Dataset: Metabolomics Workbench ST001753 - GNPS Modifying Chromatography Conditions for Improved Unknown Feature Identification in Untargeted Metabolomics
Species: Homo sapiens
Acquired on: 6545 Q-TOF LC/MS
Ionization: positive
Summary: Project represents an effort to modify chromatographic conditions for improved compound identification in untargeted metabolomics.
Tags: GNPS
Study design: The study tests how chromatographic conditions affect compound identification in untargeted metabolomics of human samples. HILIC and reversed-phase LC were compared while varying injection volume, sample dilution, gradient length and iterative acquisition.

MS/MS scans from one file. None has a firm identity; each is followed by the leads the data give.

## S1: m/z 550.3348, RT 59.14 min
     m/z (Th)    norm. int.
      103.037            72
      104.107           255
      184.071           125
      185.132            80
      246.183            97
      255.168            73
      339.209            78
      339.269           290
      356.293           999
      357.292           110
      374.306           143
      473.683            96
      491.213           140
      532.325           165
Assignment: Tentative composition C30H48NO8+. Estimated probability 0.71.
Assigned peaks: 104.107: C5H14NO+ | 185.132: C14H17+ | 339.269: C24H35O+ | 356.293: C24H38NO+ loss of C6H10O7 | 374.306: C24H40NO2+ loss of C6H8O6 | 532.325: C30H46NO7+ loss of H2O

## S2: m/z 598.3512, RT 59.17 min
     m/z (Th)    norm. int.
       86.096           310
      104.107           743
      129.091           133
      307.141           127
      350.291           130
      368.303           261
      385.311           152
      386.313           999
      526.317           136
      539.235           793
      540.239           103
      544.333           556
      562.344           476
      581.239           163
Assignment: By mass alone: 104.107 C5H14NO+, 86.096 C5H12N+. Commonly read as 104.107 (choline), 86.096 (leucine or isoleucine immonium), though other structures fit.

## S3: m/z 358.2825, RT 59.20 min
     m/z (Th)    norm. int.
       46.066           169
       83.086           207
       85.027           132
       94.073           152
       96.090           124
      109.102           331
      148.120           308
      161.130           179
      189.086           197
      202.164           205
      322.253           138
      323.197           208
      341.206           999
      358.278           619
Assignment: By mass alone: 83.086 C6H11+, 46.066 C2H8N+.

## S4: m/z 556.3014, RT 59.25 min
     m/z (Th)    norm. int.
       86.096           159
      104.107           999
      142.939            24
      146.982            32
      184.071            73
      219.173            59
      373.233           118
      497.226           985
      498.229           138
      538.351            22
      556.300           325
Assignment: Likely formula C26H48NO8P ([M+Na]+, ion C26H48NNaO8P+). Likely class: Glycerophospholipids. Estimated probability 0.81.
Ranked candidates for C26H48NO8P [M+Na]+: CCCCCc1oc(CCCCCCC(=O)OCC(O)COP(=O)([O-])OCC[N+](C)(C)C)c(C)c1C (in silico), p=0.12 | CCCCCc1oc(CCCCCCC(=O)OC(CO)COP(=O)([O-])OCC[N+](C)(C)C)c(C)c1C (in silico), p=0.05 | other, p=0.83
Assigned peaks: 86.096: C5H12N+ | 104.107: C5H14NO+ | 497.226: C23H39NaO8P+ loss of C3H9N | 556.300: C26H48NNaO8P+ precursor

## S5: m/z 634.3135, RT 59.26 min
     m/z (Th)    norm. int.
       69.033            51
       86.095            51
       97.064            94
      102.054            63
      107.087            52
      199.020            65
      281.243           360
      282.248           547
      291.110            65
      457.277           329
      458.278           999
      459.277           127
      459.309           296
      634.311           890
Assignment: Mass differences fit C6H8O6 to 458.278. By mass alone: 102.054 C4H8NO2+, 86.095 C5H12N+.

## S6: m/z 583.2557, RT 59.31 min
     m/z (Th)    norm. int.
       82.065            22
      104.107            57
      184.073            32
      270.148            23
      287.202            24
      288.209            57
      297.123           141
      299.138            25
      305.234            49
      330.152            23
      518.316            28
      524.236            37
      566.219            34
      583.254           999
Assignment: By mass alone: 104.107 C5H14NO+, 82.065 C5H8N+. Commonly read as 104.107 (choline), though other structures fit.

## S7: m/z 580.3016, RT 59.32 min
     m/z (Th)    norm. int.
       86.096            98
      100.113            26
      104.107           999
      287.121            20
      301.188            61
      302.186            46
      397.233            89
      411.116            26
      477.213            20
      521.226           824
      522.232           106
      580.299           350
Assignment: Likely formula C28H48NO8P ([M+Na]+, ion C28H48NNaO8P+). Likely class: Glycerophospholipids. Estimated probability 0.86.
Assigned peaks: 86.096: C5H12N+ | 104.107: C5H14NO+ | 521.226: C25H39NaO8P+ loss of C3H9N | 580.299: C28H48NNaO8P+ precursor

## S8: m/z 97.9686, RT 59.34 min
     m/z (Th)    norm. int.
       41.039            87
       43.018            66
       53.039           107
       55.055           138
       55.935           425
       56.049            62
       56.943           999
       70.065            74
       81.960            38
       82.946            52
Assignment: Likely inorganic or metal-containing ion. Estimated probability 0.80.

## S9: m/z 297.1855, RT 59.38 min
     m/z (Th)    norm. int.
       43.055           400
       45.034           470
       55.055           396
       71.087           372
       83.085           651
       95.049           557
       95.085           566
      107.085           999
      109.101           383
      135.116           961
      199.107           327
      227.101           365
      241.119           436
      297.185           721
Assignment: Tentative composition C20H25O2+. Estimated probability 0.66.
Assigned peaks: 43.055: C3H7+ | 45.034: C2H5O+ | 55.055: C4H7+ | 71.087: C5H11+ | 83.085: C6H11+ | 95.049: C6H7O+ | 95.085: C7H11+ | 107.085: C8H11+ loss of C12H14O2 | 109.101: C8H13+ loss of C12H12O2 | 135.116: C10H15+ loss of C10H10O2 | 297.185: C20H25O2+ precursor

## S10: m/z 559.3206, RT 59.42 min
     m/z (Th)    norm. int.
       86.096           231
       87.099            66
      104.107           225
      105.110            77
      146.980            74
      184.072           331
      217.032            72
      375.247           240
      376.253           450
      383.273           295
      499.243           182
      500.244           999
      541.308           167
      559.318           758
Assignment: Mass differences fit H2O to 541.308, C3H9N to 500.244. By mass alone: 104.107 C5H14NO+, 86.096 C5H12N+. Commonly read as 104.107 (choline), though other structures fit.

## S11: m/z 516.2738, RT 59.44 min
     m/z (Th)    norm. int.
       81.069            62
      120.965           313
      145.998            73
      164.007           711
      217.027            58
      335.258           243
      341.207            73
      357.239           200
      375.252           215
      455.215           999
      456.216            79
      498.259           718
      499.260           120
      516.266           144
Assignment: Tentative composition C23H44NNaO8P+. Estimated probability 0.63.
Assigned peaks: 81.069: C6H9+ | 145.998: C2H6NNaO3P+ | 164.007: C2H8NNaO4P+ | 335.258: C21H35O3+ loss of C2H9NNaO5P | 375.252: C21H36NaO4+ loss of C2H8NO4P | 455.215: C21H37NaO7P+ loss of C2H7NO | 498.259: C23H42NNaO7P+ loss of H2O | 516.266: C23H44NNaO8P+ precursor

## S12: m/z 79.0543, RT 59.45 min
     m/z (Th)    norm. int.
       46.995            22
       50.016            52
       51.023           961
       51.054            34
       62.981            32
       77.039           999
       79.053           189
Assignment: Tentative composition C6H7+.

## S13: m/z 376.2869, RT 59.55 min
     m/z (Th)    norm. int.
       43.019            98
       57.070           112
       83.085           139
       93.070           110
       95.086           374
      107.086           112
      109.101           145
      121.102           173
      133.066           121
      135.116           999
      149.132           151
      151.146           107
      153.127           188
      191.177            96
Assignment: Ranked ion formulas (unconfirmed): C20H42NO3S+, score 0.52; C23H38NO3+, score 0.48. Top candidate: [M+H]+ of C20H41NO3S. Under C20H42NO3S+: assigned ions: 153.127 C10H17O+, 149.132 C11H17+, 135.116 C10H15+, 121.102 C9H13+, 109.101 C8H13+, 107.086 C8H11+, 95.086 C7H11+, 93.070 C7H9+, 83.085 C6H11+, 57.070 C4H9+, 43.019 C2H3O+.

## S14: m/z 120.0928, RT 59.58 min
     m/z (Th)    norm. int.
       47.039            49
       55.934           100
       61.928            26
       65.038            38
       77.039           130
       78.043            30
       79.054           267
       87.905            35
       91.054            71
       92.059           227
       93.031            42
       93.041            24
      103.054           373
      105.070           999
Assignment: By mass alone: 105.070 C8H9+, 91.054 C7H7+, 79.054 C6H7+, 77.039 C6H5+.

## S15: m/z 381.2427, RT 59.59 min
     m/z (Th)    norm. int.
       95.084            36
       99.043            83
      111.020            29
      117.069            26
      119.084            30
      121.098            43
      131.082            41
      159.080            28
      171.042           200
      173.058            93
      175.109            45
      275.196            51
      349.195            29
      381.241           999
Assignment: Tentative composition C25H33O3+.

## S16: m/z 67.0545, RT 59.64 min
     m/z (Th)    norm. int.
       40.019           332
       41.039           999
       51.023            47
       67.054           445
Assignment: Tentative composition C5H7+. This scan alone may not settle the call. Estimated probability 0.87.
Assigned peaks: 41.039: C3H5+ loss of C2H2 | 51.023: C4H3+ loss of CH4 | 67.054: C5H7+ precursor

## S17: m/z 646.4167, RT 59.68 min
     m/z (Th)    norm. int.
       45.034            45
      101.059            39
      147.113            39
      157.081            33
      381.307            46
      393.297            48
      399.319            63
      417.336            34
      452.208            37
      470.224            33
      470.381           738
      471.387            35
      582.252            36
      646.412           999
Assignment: Mass differences fit C6H8O6 to 470.381. By mass alone: 45.034 C2H5O+.

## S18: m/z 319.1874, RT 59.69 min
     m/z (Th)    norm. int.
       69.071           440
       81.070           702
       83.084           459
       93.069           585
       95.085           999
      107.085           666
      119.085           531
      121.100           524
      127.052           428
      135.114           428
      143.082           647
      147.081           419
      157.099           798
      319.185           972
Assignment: By mass alone: 119.085 C9H11+, 107.085 C8H11+, 95.085 C7H11+, 81.070 C6H9+, 69.071 C5H9+.

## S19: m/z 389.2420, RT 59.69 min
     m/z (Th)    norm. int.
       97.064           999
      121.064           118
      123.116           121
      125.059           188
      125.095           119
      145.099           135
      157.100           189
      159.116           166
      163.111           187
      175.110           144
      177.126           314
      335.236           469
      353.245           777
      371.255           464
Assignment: No confident match or formula.

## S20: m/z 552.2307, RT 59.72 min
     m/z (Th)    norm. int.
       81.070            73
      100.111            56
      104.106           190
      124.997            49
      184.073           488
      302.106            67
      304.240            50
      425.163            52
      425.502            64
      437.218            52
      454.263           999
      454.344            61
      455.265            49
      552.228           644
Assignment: By mass alone: 104.106 C5H14NO+, 100.111 C6H14N+, 81.070 C6H9+. Commonly read as 104.106 (choline), though other structures fit.

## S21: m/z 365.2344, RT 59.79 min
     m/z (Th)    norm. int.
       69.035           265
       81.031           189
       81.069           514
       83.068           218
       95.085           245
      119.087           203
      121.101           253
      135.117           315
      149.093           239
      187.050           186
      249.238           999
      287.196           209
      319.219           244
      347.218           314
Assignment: By mass alone: 135.117 C10H15+, 121.101 C9H13+, 95.085 C7H11+.

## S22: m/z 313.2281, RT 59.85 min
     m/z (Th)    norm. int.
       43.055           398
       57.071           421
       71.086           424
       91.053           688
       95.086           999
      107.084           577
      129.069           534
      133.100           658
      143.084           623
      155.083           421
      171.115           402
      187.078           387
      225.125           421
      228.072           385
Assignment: By mass alone: 129.069 C10H9+, 95.086 C7H11+, 71.086 C5H11+, 57.071 C4H9+, 43.055 C3H7+. Ranked ion formulas (unconfirmed): C20H29N2O+, score 0.23.

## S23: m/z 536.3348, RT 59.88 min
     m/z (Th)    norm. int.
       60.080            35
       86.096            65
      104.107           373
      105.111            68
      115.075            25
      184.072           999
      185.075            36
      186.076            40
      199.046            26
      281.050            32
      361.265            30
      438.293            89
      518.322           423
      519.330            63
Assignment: Likely formula C26H50NO8P ([M+H]+, ion C26H51NO8P+). Likely class: Glycerophospholipids. Estimated probability 0.78.
Assigned peaks: 86.096: C5H12N+ | 104.107: C5H14NO+ | 184.072: C5H15NO4P+ | 518.322: C26H49NO7P+ loss of H2O

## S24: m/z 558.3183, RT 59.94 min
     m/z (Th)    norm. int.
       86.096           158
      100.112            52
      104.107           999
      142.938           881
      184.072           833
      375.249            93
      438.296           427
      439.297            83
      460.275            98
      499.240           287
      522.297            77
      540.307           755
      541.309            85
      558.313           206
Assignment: A weak lead: LPC 20:5;O, C28H48NO8P, [M+H]+. This scan alone may not settle the call. Estimated probability 0.71.
Assigned peaks: 86.096: C5H12N+ | 100.112: C6H14N+ | 104.107: C5H14NO+ | 184.072: C5H15NO4P+ | 375.249: C23H35O4+ loss of C5H14NO4P | 438.296: C21H45NO6P+ loss of C7H4O2 | 522.297: C28H45NO6P+ loss of 2 H2O | 540.307: C28H47NO7P+ loss of H2O | 558.313: C28H49NO8P+ precursor

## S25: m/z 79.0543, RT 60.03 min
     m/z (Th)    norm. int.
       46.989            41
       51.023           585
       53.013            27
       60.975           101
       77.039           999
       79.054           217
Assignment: Tentative composition C6H7+.

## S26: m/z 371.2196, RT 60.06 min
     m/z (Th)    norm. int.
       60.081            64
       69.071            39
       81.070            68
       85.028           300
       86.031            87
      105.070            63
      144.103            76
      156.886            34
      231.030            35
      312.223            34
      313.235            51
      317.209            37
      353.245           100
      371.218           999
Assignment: By mass alone: 144.103 C7H14NO2+, 105.070 C8H9+, 85.028 C4H5O2+, 81.070 C6H9+, 60.081 C3H10N+. Commonly read as 85.028 (the acylcarnitine marker), though other structures fit.

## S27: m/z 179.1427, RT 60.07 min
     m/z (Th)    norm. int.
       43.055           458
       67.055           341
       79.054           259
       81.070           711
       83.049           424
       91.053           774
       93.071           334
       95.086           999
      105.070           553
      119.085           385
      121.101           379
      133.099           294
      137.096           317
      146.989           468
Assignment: Likely formula C12H18O ([M+H]+, ion C12H19O+). Estimated probability 0.83.
Assigned peaks: 43.055: C3H7+ loss of C9H12O | 67.055: C5H7+ loss of C7H12O | 79.054: C6H7+ loss of C6H12O | 81.070: C6H9+ loss of C6H10O | 83.049: C5H7O+ loss of C7H12 | 91.053: C7H7+ loss of C5H12O | 93.071: C7H9+ loss of C5H10O | 95.086: C7H11+ loss of C5H8O | 105.070: C8H9+ loss of C4H10O | 119.085: C9H11+ loss of C3H8O | 121.101: C9H13+ loss of C3H6O | 137.096: C9H13O+ loss of C3H6

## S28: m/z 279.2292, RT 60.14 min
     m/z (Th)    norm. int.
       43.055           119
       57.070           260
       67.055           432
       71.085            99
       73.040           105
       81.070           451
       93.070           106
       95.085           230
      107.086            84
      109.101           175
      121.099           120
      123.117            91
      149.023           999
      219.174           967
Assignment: Ion formula C18H31O2+; adduct and structure open. Likely class: Fatty Acyls. Estimated probability 1.00.
Assigned peaks: 43.055: C3H7+ | 57.070: C4H9+ | 67.055: C5H7+ | 71.085: C5H11+ | 81.070: C6H9+ loss of C12H22O2 | 93.070: C7H9+ loss of C11H22O2 | 95.085: C7H11+ loss of C11H20O2 | 107.086: C8H11+ loss of C10H20O2 | 109.101: C8H13+ loss of C10H18O2 | 123.117: C9H15+ loss of C9H16O2 | 219.174: C15H23O+ loss of C3H8O

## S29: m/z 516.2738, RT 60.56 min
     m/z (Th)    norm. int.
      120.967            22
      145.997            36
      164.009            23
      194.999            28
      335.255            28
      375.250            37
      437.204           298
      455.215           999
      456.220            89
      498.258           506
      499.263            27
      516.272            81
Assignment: Tentative composition C23H44NNaO8P+. Estimated probability 0.63.
Assigned peaks: 455.215: C21H37NaO7P+ loss of C2H7NO | 498.258: C23H42NNaO7P+ loss of H2O | 516.272: C23H44NNaO8P+ precursor
